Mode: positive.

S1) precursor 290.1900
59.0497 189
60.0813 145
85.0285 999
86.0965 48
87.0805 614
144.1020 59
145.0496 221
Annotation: Small ions: 87.0805 C5H11O+, 85.0285 C4H5O2+, 59.0497 C3H7O+. Commonly read as 85.0285 (the acylcarnitine marker), though other structures fit. No confident formula. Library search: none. Observed at 105 s.

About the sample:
Sample origin: Homo sapiens
Instrument: Q Exactive
This injection: extract: methanol; method: C18 positive ESI, Q Exactive; material: urine; clinical group: healthy
Project: Amerindians UrbanizationGradient
Keywords: feces, urine, skin, urban
